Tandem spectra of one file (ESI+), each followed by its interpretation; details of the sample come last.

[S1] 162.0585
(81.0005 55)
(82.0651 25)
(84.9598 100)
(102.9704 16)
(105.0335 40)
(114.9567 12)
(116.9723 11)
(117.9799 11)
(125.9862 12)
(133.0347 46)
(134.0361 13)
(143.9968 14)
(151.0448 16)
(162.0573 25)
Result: Ion C6H12NO2S+, likely [M+H]+ of C6H11NO2S; structure open. Some main peaks are unassigned, so the spectrum may be mixed. It comes off at 36 s.

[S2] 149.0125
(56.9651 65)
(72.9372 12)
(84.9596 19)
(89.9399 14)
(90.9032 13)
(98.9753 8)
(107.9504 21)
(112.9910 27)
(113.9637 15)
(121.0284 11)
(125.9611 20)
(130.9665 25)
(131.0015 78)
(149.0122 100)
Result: Mass differences fit H2O to 131.0015, 2 H2O to 112.9910, C3H9N to 89.9399. It comes off at 41 s.

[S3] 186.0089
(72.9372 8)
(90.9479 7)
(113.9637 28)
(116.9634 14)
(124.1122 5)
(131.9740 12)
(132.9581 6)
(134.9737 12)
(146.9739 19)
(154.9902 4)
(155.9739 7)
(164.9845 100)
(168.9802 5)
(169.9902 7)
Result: Reads as inorganic or metal-containing ion. (p = 0.65). It comes off at 42 s.

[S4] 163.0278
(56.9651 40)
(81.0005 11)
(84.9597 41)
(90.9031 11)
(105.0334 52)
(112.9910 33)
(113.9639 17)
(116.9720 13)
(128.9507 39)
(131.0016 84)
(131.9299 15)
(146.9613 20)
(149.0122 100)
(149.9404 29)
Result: Mass differences fit CH4O to 131.0016. It comes off at 45 s.

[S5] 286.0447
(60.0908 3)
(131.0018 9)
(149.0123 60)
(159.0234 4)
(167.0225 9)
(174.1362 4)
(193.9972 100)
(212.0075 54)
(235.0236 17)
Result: Reads as metal adduct ion. (p = 0.62). It comes off at 45 s.

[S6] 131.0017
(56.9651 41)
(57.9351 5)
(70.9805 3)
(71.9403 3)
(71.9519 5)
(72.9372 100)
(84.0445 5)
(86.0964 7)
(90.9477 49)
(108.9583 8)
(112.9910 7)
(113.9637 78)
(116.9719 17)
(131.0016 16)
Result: Reads as inorganic or metal-containing ion. (p = 0.80). It comes off at 46 s.

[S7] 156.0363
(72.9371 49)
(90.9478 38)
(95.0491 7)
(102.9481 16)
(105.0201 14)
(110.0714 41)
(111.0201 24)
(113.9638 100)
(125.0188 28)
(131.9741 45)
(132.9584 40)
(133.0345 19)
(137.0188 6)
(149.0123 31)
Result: Not annotated. It comes off at 58 s.

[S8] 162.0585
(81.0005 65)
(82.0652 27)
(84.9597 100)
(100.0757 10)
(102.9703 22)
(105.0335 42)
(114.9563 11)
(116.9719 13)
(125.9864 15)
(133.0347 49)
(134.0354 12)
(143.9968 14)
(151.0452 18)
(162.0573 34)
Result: Ion C6H12NO2S+, likely [M+H]+ of C6H11NO2S; structure open. Some main peaks are unassigned, so the spectrum may be mixed. It comes off at 81 s.

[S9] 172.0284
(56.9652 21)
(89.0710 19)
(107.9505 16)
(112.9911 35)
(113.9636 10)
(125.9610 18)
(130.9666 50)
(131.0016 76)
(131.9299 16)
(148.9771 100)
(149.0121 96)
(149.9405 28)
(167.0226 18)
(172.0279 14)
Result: Likely calcium adduct ion: CaC6H9N2Na+. (p = 0.75). It comes off at 90 s.

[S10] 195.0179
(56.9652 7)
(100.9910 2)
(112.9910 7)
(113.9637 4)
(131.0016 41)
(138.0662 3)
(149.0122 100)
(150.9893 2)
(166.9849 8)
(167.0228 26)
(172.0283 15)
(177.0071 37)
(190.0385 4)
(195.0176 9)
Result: Reads as metal adduct ion. (p = 0.89). It comes off at 100 s.

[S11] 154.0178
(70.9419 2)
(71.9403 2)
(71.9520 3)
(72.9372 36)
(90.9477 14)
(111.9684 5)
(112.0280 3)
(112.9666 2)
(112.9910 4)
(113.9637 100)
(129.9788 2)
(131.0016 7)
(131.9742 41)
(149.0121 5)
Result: Reads as inorganic or metal-containing ion. (p = 0.80). It comes off at 128 s.

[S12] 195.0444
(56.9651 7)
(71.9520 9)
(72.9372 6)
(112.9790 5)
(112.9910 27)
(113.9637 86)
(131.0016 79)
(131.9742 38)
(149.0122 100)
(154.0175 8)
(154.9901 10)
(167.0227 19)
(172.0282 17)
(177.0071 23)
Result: Likely calcium adduct ion: CaC7H11N2O2+. (p = 0.59). It comes off at 144 s.

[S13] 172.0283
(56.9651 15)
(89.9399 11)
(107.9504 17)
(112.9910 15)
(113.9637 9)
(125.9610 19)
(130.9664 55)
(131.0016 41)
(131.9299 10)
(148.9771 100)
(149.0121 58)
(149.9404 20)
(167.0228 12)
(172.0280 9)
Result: Reads as inorganic or metal-containing ion. (p = 0.80). It comes off at 148 s.

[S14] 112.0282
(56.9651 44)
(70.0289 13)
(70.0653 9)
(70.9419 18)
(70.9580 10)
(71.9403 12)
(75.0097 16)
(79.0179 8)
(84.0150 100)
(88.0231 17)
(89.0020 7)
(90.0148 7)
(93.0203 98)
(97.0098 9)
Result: Unknown. It comes off at 151 s.

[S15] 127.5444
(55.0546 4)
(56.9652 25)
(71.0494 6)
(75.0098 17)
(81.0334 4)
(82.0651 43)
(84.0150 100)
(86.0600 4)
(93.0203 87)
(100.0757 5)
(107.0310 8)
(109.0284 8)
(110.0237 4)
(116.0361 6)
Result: Not annotated. It comes off at 167 s.

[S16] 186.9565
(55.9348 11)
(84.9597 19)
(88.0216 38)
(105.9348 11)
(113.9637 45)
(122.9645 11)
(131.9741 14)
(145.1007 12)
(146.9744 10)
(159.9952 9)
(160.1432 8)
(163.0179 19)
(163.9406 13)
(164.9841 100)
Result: Reads as inorganic or metal-containing ion. This scan alone may not settle the call. (p = 0.78). It comes off at 181 s.

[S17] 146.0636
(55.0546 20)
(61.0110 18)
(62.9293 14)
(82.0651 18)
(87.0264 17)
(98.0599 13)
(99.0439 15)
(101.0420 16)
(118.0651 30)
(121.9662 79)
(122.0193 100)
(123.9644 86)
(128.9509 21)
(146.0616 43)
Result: Ion formula probably C6H12NOS+. Some main peaks are unassigned, so the spectrum may be mixed. It comes off at 197 s.

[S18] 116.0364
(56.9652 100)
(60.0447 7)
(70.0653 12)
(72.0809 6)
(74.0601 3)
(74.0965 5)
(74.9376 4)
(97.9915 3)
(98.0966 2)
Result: Not annotated. It comes off at 206 s.

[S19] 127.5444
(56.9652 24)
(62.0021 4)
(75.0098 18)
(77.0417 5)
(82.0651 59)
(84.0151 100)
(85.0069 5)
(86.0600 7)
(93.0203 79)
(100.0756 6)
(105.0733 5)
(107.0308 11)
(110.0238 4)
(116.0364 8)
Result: Unknown. It comes off at 282 s.

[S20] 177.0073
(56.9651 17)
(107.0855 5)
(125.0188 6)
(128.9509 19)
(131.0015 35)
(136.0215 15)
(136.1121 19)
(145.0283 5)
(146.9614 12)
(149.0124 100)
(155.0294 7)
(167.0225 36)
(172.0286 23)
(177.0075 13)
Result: Likely iron adduct ion: FeC2H9N4O2+. This scan alone may not settle the call. (p = 0.82). It comes off at 282 s.

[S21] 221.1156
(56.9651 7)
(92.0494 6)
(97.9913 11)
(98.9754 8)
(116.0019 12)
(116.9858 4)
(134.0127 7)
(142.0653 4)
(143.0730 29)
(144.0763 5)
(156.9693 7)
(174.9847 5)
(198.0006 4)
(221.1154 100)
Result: Ion formula probably C16H14N+. The selected precursor is its M+1 isotope peak. It comes off at 313 s.

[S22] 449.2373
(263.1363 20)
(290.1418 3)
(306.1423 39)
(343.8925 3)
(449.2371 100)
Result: Ion formula probably C20H34N4NaO6+. (p = 0.80). It comes off at 315 s.
Peak assignments: 449.2371 = C20H34N4NaO6+ (precursor); 306.1423 = C13H21N3NaO4+; 263.1363 = C12H20N2NaO3+

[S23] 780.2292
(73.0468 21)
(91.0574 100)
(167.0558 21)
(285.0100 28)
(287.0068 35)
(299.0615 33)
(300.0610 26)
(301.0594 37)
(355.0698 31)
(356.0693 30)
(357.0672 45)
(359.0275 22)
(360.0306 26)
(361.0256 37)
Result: Unassigned. It comes off at 670 s.

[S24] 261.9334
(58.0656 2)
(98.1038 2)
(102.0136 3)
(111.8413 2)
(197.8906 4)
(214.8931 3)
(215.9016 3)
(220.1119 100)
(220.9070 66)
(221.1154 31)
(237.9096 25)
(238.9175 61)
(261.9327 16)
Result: Reads as inorganic or metal-containing ion. (p = 0.80). It comes off at 766 s.

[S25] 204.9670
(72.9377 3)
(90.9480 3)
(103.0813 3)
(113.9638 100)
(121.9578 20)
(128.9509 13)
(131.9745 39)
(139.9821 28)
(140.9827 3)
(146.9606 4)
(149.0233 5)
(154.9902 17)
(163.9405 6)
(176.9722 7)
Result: Reads as inorganic or metal-containing ion. (p = 0.80). It comes off at 788 s.

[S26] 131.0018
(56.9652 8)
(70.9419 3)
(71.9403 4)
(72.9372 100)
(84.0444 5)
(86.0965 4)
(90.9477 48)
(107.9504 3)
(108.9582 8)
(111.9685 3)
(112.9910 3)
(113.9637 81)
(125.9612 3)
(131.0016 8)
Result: Reads as inorganic or metal-containing ion. (p = 0.80). It comes off at 871 s.

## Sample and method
Mass spectrometer: Q Exactive
Method: LC-MS/MS, Q Exactive, DDA
Run type: blank
Title: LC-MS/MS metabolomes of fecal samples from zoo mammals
Keywords: Feces
